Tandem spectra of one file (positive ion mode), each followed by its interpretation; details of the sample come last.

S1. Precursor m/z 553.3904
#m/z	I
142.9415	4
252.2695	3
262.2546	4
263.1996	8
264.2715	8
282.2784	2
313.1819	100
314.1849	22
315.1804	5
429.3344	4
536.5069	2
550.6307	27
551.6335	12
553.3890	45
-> Best ion formula, uncertain: C30H58NaO5S+. Retention 590 s.
Ranked candidates for C30H58O5S [M+Na]+: Didodecyl 3,3'-sulphinylbispropionate, CCCCCCCCCCCCOC(=O)CC[S+]([O-])CCC(=O)OCCCCCCCCCCCC (0.37) | something else (0.63)

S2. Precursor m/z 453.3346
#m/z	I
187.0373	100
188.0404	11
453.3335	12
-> Best ion formula, uncertain: C28H46NaO3+. Retention 594 s.
Ranked candidates for C28H46O3 [M+Na]+: Cc1c(O)cc2c(c1C=O)OC(C)(CCCC(C)CCCC(C)CCCC(C)C)CC2 (0.11) | Cc1cc(O)c(C=O)c2c1OC(C)(CCCC(C)CCCC(C)CCCC(C)C)CC2 (0.10) | CC(=O)c1c(O)ccc2c1OC(C)(CCCC(C)CCCC(C)CCCC(C)C)CC2 (0.06) | CC(=O)c1cc2c(cc1O)OC(C)(CCCC(C)CCCC(C)CCCC(C)C)CC2 (0.04) | something else (0.69)

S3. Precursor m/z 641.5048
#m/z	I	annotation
106.0502	25	C3H8NO3+
145.0617	40	C5H9N2O3+
163.0718	18	C5H11N2O4+
237.2224	100	C16H29O+
238.2259	16
266.2481	36	C17H32NO+
294.2443	61	C18H32NO2+
295.2456	17
312.2543	17	C18H34NO3+
345.2669	16
381.2791	30	C21H37N2O4+
399.2874	29	C21H39N2O5+
639.4568	33
639.4962	22
-> Ion C36H69N2O7+, likely [M+H]+ of C36H68N2O7; structure open. This scan alone may not settle the call. Retention 590 s.
Ranked candidates for C36H68N2O7 [M+H]+: Topostin D (D640), CCCCCCCCCCCCCC(CC(=O)NCC(=O)NC(CO)C(=O)O)OC(=O)CCCCCCCCCCCC(C)C (0.15) | CC(C)CCCCCCCCCCCC(=O)OC(CCCCCCCCCCC(C)C)CC(=O)NCC(=O)NC(CO)C(=O)O (0.14) | NAGlySer 15:0/16:0, CCCCCCCCCCCCCCC(=O)OC(CCCCCCCC)CCCCCCC(=O)NCC(=O)NC(CO)C(=O)O (0.09) | something else (0.62)

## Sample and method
Species: Homo sapiens
Instrument: maXis
Preparation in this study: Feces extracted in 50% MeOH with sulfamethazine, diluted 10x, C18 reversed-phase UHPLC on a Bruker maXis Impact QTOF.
Sample: treatment: no buffer; method: C18 RP-UHPLC, Bruker maXis Impact; material: feces; extract: 50% methanol; clinical group: HIV infection with opioid and methamphetamine addiction
Data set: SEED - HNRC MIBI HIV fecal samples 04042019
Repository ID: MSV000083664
